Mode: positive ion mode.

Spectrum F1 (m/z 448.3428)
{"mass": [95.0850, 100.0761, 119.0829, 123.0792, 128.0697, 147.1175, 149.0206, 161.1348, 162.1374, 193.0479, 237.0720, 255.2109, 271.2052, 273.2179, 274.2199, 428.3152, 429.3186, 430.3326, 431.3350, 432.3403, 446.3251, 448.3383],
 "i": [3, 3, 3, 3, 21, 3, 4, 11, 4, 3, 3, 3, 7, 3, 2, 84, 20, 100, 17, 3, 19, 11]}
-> Composition C27H46NO4+; not identified further. Retention 176 s.

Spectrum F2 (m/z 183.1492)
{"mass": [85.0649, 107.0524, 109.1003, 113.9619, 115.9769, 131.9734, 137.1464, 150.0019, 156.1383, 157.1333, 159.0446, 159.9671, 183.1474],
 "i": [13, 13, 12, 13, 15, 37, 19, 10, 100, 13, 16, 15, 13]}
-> Likely formula C10H18N2O ([M+H]+, ion C10H19N2O+). Confidence 0.74. Retention 179 s.
Peaks: 85.0649 = C5H9O+ loss of C5H10N2; 109.1003 = C8H13+ loss of C2H6N2O; 156.1383 = C9H18NO+ loss of HCN; 157.1333 = C8H17N2O+ loss of C2H2; 183.1474 = C10H19N2O+ (precursor)

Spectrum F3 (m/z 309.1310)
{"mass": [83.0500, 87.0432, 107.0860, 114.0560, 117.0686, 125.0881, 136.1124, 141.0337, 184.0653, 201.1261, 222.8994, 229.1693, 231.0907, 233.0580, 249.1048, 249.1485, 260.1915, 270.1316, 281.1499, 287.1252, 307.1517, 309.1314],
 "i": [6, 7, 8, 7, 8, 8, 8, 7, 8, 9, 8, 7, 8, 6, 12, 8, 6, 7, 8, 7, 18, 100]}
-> Ion formula probably C14H22NaO6+. Retention 180 s.

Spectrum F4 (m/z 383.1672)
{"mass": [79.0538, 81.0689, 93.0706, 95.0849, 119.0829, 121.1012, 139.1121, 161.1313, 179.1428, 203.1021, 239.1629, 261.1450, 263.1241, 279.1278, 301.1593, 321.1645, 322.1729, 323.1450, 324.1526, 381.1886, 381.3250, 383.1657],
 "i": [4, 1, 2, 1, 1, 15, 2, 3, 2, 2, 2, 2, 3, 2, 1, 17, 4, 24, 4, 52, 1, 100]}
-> Likely formula C17H28O8 ([M+Na]+, ion C17H28NaO8+). Confidence 0.98. Retention 181 s.
Peaks: 79.0538 = C6H7+; 121.1012 = C9H13+; 139.1121 = C9H15O+; 161.1313 = C12H17+; 261.1450 = C14H22NaO3+; 263.1241 = C13H20NaO4+; 321.1645 = C16H26NaO5+ loss of CH2O3; 323.1450 = C15H24NaO6+ loss of C2H4O2; 383.1657 = C17H28NaO8+ (precursor)
Chance of each structure for C17H28O8 [M+Na]+: 0.25 4,6,8-triacetyloxynonan-2-yl acetate, CC(=O)OC(C)CC(CC(CC(C)OC(C)=O)OC(C)=O)OC(C)=O; 0.23 [5-acetyloxy-3,3-bis(2-acetyloxyethyl)pentyl] acetate, CC(=O)OCCC(CCOC(C)=O)(CCOC(C)=O)CCOC(C)=O; 0.08 [(2R,3R,4R,5S)-3,4,5-triacetyloxynonan-2-yl] acetate, CCCCC(OC(C)=O)C(OC(C)=O)C(OC(C)=O)C(C)OC(C)=O; 0.44 other

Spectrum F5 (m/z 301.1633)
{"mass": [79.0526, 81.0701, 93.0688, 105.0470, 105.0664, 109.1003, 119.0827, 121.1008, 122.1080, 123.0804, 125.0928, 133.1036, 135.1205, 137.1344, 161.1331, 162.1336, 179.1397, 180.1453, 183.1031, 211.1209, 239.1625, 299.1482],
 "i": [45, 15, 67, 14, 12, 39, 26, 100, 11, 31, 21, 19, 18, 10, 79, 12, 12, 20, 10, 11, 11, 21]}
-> Ion formula probably C15H25O6+. A better scan would help confirm this. Retention 182 s.

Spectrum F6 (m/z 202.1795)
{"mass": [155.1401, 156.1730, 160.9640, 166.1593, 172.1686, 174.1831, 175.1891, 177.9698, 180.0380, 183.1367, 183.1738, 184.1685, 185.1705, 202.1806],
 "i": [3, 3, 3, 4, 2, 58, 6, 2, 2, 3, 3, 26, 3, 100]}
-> Composition C11H24NO2+; not identified further. A better scan would help confirm this. Retention 183 s.

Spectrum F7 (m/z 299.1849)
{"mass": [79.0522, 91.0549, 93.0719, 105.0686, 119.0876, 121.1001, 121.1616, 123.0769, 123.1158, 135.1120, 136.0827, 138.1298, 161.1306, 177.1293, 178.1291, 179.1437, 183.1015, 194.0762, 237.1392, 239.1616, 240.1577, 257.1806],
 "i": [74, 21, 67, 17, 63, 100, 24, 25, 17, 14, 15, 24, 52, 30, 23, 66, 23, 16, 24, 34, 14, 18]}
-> Composition C16H27O5+; not identified further. Much of the strong signal is not assigned to this ion. Retention 183 s.

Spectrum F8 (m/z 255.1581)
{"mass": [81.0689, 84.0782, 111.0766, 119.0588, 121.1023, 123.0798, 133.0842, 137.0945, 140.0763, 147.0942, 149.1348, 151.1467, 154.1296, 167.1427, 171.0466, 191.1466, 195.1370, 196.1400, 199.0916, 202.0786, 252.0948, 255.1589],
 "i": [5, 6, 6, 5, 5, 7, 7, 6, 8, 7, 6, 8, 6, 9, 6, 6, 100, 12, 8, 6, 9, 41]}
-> Ion formula probably C14H23O4+. Confidence 0.59. Retention 184 s.
Peaks: 81.0689 = C6H9+; 123.0798 = C8H11O+; 137.0945 = C9H13O+; 151.1467 = C11H19+; 167.1427 = C11H19O+ loss of C3H4O3; 195.1370 = C12H19O2+ loss of C2H4O2; 255.1589 = C14H23O4+ (precursor)

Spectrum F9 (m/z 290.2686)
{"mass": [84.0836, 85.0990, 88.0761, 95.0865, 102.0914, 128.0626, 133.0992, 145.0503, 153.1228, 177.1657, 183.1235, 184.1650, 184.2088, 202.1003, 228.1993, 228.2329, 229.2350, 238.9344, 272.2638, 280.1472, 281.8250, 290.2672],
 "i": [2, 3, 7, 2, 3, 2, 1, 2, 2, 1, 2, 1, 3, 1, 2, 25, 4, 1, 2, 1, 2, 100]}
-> Ion formula probably C16H36NO3+. Retention 184 s.

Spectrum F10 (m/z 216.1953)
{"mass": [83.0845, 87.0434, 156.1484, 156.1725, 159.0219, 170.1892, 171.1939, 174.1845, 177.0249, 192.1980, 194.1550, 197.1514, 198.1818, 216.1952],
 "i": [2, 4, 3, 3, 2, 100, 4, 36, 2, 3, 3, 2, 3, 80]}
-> Likely formula C12H25NO2 ([M+H]+, ion C12H26NO2+). Class: Carboxylic acids and derivatives. Confidence 0.80. Retention 185 s.
Peaks: 170.1892 = C11H24N+ loss of CH2O2; 174.1845 = C10H24NO+ loss of C2H2O; 216.1952 = C12H26NO2+ (precursor)

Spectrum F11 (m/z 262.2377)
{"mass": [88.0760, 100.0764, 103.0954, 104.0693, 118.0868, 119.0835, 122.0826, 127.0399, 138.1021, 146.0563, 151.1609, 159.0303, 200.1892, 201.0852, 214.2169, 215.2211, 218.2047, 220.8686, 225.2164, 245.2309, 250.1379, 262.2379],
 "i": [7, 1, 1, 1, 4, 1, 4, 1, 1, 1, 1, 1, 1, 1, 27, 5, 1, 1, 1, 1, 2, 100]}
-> Likely formula C14H31NO3 ([M+H]+, ion C14H32NO3+). A better scan would help confirm this. Confidence 0.76. Retention 187 s.
Peaks: 88.0760 = C4H10NO+; 104.0693 = C4H10NO2+; 214.2169 = C13H28NO+ loss of CH4O2; 262.2379 = C14H32NO3+ (precursor)

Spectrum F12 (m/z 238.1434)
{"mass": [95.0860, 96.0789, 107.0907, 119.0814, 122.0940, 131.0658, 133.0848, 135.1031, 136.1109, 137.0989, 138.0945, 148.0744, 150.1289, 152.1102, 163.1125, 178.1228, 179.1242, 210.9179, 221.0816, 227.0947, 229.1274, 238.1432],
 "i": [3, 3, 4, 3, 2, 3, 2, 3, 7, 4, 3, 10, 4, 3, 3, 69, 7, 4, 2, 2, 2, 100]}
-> Likely formula C13H19NO3 ([M+H]+, ion C13H20NO3+). A better scan would help confirm this. Confidence 0.79. Retention 188 s.
Peaks: 136.1109 = C9H14N+; 148.0744 = C9H10NO+ loss of C4H10O2; 178.1228 = C11H16NO+ loss of C2H4O2; 238.1432 = C13H20NO3+ (precursor)

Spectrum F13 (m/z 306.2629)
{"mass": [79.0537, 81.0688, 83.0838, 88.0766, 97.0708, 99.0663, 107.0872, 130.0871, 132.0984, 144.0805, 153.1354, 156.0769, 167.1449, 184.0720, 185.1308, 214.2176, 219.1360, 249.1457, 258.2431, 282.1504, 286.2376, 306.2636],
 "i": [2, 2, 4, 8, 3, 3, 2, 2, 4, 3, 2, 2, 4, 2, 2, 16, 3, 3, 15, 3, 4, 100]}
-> Ion formula probably C16H36NO4+. A better scan would help confirm this. Retention 188 s.

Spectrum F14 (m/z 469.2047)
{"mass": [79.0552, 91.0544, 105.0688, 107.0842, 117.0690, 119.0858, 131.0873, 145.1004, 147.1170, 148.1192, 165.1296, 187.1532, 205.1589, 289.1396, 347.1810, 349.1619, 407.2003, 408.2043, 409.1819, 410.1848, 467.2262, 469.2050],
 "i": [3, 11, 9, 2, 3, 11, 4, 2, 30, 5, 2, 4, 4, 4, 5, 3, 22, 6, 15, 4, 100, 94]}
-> Ion formula probably C21H34NaO10+. This ion alone may not settle the call. Retention 190 s.

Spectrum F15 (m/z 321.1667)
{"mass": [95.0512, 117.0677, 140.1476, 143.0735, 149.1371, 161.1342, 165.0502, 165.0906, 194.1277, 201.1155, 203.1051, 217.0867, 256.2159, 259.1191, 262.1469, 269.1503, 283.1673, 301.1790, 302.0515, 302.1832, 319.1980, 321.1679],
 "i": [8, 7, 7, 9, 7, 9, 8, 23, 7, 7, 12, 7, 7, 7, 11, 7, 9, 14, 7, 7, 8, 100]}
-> Ion formula probably C16H26NaO5+. A better scan would help confirm this. Retention 190 s.

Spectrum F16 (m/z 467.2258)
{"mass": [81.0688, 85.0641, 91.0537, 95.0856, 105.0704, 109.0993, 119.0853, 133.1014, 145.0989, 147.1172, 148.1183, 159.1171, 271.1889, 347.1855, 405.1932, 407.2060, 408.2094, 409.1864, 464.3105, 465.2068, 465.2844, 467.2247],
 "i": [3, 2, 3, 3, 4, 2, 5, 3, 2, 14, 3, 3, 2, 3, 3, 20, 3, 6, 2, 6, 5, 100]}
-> Ion formula probably C22H36NaO9+. A better scan would help confirm this. Confidence 0.81. Retention 191 s.
Peaks: 81.0688 = C6H9+; 85.0641 = C5H9O+; 91.0537 = C7H7+; 95.0856 = C7H11+; 105.0704 = C8H9+; 119.0853 = C9H11+; 133.1014 = C10H13+; 147.1172 = C11H15+; 159.1171 = C12H15+; 271.1889 = C15H27O4+; 347.1855 = C20H27O5+; 407.2060 = C22H31O7+ loss of H5NaO2; 467.2247 = C22H36NaO9+ (precursor)

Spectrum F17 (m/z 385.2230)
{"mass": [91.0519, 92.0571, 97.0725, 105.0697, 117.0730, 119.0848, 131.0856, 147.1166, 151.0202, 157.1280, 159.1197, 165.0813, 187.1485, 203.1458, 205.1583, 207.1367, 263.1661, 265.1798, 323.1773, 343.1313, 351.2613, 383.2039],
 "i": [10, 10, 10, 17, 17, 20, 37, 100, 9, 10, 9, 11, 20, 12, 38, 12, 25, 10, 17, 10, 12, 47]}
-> Ion formula probably C20H33O7+. Confidence 0.59. Retention 191 s.
Peaks: 105.0697 = C8H9+; 119.0848 = C9H11+; 131.0856 = C10H11+; 147.1166 = C11H15+; 205.1583 = C14H21O+; 207.1367 = C13H19O2+; 265.1798 = C16H25O3+
Chance of each structure for C20H32O7 [M+H]+: 0.14 C=C(C)C1CCC2=C(C1)C(C)C(OC1OC(CO)C(O)C(O)C1O)C(O)C2; 0.09 COC(=O)C(C)C1CC2C(C)C(O)CC2C(C)(OC(C)=O)CC1OC(C)=O; 0.77 other

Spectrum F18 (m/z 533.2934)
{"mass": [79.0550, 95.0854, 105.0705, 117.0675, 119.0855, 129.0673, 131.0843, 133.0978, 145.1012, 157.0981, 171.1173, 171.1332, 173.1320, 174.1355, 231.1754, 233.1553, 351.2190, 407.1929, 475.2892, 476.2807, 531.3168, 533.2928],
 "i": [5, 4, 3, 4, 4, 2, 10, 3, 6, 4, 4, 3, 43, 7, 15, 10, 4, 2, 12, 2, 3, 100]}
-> By mass alone: 173.1320 C13H17+, 145.1012 C11H13+, 131.0843 C10H11+, 119.0855 C9H11+, 95.0854 C7H11+. No confident formula. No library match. Retention 196 s.

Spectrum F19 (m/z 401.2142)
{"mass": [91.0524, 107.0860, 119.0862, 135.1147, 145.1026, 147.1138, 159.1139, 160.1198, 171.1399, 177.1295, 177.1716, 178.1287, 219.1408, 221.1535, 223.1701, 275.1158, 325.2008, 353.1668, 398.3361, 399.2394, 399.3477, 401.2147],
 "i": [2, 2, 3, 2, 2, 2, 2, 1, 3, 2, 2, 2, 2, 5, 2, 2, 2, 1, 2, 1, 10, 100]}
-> Composition C18H34NaO8+; not identified further. A better scan would help confirm this. Retention 197 s.

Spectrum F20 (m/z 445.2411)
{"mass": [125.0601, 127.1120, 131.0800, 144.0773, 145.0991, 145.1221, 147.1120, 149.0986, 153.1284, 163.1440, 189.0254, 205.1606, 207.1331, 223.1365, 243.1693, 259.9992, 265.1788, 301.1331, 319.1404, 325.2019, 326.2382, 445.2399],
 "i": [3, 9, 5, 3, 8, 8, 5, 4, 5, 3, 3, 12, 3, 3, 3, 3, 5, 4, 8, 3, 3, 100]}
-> Ion formula probably C20H38NaO9+. A better scan would help confirm this. Retention 197 s.

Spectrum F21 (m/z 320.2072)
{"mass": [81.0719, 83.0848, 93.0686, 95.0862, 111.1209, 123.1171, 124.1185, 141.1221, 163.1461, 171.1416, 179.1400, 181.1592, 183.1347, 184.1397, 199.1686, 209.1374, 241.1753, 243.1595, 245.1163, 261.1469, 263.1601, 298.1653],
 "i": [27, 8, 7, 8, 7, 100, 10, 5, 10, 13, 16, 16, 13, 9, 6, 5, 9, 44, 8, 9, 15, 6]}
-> Likely formula C15H26O6 ([M+NH4]+, ion C15H30NO6+). A better scan would help confirm this. Confidence 0.91. Retention 199 s.
Peaks: 83.0848 = C6H11+; 93.0686 = C7H9+; 123.1171 = C9H15+; 199.1686 = C12H23O2+; 209.1374 = C9H21O5+; 243.1595 = C13H23O4+ loss of C2H7NO2

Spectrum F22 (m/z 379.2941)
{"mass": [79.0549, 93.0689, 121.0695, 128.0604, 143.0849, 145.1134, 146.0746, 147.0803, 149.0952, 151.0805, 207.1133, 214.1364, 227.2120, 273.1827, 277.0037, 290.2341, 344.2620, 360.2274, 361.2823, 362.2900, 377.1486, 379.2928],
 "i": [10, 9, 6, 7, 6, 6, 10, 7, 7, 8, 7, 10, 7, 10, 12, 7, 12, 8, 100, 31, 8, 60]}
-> Ion formula probably C22H39N2O3+. A better scan would help confirm this. Confidence 0.80. Retention 200 s.
Peaks: 79.0549 = C6H7+; 93.0689 = C7H9+; 143.0849 = C11H11+; 147.0803 = C10H11O+; 149.0952 = C10H13O+; 227.2120 = C13H27N2O+; 361.2823 = C22H37N2O2+ loss of H2O; 362.2900 = C22H38N2O2+•; 379.2928 = C22H39N2O3+ (precursor)

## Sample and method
Sample origin: Homo sapiens
MS platform: maXis
Sample: material: feces (swab extract); extract: 90% ethanol-water
Dataset: AMG Veg 500 09222016
Repository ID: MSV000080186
